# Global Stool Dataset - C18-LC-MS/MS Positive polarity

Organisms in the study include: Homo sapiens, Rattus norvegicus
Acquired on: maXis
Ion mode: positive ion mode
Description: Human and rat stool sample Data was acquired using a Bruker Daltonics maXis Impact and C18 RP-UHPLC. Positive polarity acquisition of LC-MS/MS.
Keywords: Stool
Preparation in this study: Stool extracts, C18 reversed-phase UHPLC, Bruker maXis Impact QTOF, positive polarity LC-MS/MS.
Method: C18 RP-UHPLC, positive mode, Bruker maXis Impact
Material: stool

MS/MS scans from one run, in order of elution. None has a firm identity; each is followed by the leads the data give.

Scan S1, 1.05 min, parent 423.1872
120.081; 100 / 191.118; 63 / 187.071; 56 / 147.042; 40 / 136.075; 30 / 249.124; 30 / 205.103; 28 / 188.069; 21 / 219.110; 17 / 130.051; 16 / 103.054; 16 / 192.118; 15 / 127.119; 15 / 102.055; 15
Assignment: Fragments with one fitting formula: 120.081 C8H10N+, 103.054 C8H7+, 102.055 C4H8NO2+. Possible markers: 120.081 (phenylalanine immonium).

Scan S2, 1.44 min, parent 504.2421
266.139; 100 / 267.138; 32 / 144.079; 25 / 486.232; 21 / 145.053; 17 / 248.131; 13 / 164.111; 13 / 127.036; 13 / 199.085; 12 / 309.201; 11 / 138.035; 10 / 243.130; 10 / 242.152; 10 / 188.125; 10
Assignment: Losses from the precursor: H2O to 486.232.

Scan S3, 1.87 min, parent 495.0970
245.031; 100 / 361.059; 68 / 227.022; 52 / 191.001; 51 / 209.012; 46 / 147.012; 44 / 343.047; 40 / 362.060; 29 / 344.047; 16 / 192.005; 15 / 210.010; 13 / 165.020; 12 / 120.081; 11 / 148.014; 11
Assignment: Fragments with one fitting formula: 120.081 C8H10N+.

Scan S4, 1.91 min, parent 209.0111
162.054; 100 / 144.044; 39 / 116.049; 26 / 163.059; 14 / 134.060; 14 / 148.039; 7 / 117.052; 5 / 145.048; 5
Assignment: Best ion formula, uncertain: C7H5N4O2S+. May be an in-source fragment. Some main peaks are unassigned, so the spectrum may be mixed.

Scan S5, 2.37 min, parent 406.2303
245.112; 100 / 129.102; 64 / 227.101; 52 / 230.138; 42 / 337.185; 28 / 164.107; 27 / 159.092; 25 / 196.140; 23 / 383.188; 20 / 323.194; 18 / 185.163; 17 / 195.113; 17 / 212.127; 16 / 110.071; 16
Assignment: Not annotated.

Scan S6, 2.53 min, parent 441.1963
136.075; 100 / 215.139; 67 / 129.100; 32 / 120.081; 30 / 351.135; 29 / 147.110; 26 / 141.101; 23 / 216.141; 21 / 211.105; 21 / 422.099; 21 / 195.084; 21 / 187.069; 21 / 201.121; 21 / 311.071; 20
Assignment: Fragments with one fitting formula: 120.081 C8H10N+. Possible markers: 120.081 (phenylalanine immonium).

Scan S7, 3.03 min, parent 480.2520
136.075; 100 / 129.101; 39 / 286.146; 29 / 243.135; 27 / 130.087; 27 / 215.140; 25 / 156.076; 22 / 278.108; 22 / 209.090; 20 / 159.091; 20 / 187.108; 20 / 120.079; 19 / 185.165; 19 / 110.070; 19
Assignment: Fragments with one fitting formula: 159.091 C10H11N2+. Possible markers: 159.091 (tryptophan immonium).

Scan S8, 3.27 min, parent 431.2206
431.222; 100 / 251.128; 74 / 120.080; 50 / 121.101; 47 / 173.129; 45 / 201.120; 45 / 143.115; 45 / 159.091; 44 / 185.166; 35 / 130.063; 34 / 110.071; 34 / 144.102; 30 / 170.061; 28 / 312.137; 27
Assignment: Fragments with one fitting formula: 159.091 C10H11N2+, 144.102 C7H14NO2+, 121.101 C9H13+, 120.080 C8H10N+. Possible markers: 159.091 (tryptophan immonium), 120.080 (phenylalanine immonium). Ranked ion formulas (unconfirmed): C19H32N6NaO2S+, score 0.13.

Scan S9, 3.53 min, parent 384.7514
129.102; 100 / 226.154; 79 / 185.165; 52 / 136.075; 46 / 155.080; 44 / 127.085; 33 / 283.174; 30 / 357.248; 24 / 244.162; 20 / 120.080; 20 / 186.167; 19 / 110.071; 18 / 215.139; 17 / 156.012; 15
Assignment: Fragments with one fitting formula: 120.080 C8H10N+. Possible markers: 120.080 (phenylalanine immonium).

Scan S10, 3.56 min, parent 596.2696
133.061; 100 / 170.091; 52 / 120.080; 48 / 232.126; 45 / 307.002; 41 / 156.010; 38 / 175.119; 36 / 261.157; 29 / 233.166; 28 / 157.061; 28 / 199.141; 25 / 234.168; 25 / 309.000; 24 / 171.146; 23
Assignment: Fragments with one fitting formula: 120.080 C8H10N+. Possible markers: 120.080 (phenylalanine immonium).

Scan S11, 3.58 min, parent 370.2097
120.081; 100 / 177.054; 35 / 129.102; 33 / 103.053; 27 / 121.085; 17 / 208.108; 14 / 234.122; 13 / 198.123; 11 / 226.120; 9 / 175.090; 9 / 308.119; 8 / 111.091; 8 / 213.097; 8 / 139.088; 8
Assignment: Fragments with one fitting formula: 120.081 C8H10N+, 111.091 C6H11N2+. Possible markers: 120.081 (phenylalanine immonium).

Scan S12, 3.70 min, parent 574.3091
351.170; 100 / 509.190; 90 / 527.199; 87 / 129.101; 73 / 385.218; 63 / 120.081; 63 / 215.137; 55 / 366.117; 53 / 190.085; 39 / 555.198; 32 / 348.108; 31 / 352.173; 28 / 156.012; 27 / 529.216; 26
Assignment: Fragments with one fitting formula: 120.081 C8H10N+. Possible markers: 120.081 (phenylalanine immonium).

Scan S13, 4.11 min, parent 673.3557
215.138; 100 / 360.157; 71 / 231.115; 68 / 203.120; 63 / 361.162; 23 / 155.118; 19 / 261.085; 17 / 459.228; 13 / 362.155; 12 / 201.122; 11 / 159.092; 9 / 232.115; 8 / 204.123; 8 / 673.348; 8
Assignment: Fragments with one fitting formula: 155.118 C8H15N2O+.

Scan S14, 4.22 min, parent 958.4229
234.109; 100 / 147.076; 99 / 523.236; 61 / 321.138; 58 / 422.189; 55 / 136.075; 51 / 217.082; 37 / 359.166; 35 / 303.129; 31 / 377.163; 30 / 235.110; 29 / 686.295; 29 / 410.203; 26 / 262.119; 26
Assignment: Fragments with one fitting formula: 147.076 C5H11N2O3+.

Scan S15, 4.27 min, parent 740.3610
260.138; 100 C14H18N3O2+ / 249.158; 74 C14H21N2O2+ / 277.153; 70 / 159.093; 66 / 288.133; 64 C15H18N3O3+ / 378.202; 61 / 136.074; 55 C6H8N4+• / 360.192; 45 / 359.172; 34 / 258.124; 34 / 363.166; 34 / 230.125; 33 / 546.270; 30 / 346.138; 30
Assignment: Best ion formula, uncertain: C36H50N7O10+. Confidence 0.53.

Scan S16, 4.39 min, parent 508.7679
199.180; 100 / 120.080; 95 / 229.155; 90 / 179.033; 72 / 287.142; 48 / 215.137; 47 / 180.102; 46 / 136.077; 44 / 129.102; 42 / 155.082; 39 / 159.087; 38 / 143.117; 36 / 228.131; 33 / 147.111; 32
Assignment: Fragments with one fitting formula: 129.102 C6H13N2O+, 120.080 C8H10N+. Possible markers: 120.080 (phenylalanine immonium).

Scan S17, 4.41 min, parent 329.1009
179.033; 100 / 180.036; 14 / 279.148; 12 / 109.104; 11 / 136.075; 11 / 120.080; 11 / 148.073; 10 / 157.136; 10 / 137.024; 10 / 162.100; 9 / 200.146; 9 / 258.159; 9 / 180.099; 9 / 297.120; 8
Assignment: No confident match or formula.

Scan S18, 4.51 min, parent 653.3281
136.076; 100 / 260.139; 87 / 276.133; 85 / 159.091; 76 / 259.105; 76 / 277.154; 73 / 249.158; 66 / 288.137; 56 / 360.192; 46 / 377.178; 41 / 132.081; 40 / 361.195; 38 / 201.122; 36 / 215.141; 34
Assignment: Fragments with one fitting formula: 159.091 C10H11N2+, 136.076 C8H10NO+, 132.081 C9H10N+. Possible markers: 159.091 (tryptophan immonium), 136.076 (tyrosine immonium).

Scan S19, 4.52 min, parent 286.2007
184.169; 100 C11H22NO+ / 227.126; 53 C12H19O4+ loss of C3H9N / 127.111; 34 C8H15O+ / 286.199; 21 precursor / 144.100; 19 / 125.093; 15 / 180.100; 15 / 145.098; 13 / 239.059; 13 / 185.174; 12 / 124.070; 12 / 194.069; 12 / 178.091; 11 / 141.090; 10 C8H13O2+
Assignment: Best ion formula, uncertain: C15H28NO4+. Confidence 0.76.

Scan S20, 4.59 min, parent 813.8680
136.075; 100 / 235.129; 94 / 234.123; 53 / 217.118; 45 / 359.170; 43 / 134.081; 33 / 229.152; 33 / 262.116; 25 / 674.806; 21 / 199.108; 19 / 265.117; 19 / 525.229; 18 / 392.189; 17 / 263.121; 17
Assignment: Fragments with one fitting formula: 134.081 C5H12NO3+.

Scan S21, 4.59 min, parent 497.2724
497.272; 100 precursor / 384.187; 81 C19H27N3NaO4+ / 180.101; 60 C10H14NO2+ / 287.136; 47 / 110.071; 32 C5H8N3+ / 229.153; 32 / 136.074; 30 / 120.082; 25 / 129.101; 24 / 197.127; 23 C10H17N2O2+ / 385.193; 21 / 303.171; 21 / 137.076; 21 / 263.138; 20
Assignment: Likely formula C25H38N4O5 ([M+Na]+, ion C25H38N4NaO5+). This ion alone may not settle the call. Confidence 0.88.

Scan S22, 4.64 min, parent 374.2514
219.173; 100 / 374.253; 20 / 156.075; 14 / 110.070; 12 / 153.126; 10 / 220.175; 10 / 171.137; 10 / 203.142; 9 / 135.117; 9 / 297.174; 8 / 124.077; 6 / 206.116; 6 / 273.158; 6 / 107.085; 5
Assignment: Fragments with one fitting formula: 135.117 C10H15+, 107.085 C8H11+.

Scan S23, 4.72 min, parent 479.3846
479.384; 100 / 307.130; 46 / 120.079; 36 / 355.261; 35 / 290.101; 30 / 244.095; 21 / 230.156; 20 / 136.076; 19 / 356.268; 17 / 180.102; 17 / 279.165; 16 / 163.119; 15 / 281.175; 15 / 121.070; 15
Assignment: Fragments with one fitting formula: 136.076 C8H10NO+. Possible markers: 136.076 (tyrosine immonium).

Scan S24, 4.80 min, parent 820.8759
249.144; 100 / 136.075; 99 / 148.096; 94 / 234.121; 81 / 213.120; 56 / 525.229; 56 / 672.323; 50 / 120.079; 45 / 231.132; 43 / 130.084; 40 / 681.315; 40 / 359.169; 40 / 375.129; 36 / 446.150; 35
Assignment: Fragments with one fitting formula: 148.096 C6H14NO3+.

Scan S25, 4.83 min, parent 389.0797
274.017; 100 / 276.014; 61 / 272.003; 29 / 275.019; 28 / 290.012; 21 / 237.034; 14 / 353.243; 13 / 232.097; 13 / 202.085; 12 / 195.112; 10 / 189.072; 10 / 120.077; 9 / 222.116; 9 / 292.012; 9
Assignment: No confident match or formula.

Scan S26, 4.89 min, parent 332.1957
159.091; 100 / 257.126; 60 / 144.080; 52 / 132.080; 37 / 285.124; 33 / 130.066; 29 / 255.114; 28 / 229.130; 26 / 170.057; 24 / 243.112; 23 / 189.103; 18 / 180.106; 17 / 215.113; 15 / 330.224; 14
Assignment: Likely formula C18H25N3O3 ([M+H]+, ion C18H26N3O3+).

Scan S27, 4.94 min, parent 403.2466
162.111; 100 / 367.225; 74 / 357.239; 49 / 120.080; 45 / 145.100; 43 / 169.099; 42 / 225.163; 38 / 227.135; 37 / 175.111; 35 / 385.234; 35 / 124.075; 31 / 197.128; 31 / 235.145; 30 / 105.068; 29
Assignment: Losses from the precursor: H2O to 385.234, 2 H2O to 367.225, CH2O2 to 357.239. Fragments with one fitting formula: 120.080 C8H10N+. Possible markers: 120.080 (phenylalanine immonium).

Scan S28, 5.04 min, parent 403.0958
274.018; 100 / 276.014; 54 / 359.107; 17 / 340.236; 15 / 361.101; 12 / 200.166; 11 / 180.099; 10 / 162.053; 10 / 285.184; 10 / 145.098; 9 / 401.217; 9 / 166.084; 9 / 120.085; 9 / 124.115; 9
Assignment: Losses from the precursor: CO2 to 359.107.

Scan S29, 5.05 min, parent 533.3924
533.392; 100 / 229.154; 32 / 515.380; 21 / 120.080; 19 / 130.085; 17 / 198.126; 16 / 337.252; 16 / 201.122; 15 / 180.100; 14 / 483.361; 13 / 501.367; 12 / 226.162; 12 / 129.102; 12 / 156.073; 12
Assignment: Losses from the precursor: H2O to 515.380, CH4O to 501.367. Fragments with one fitting formula: 120.080 C8H10N+. Possible markers: 120.080 (phenylalanine immonium).
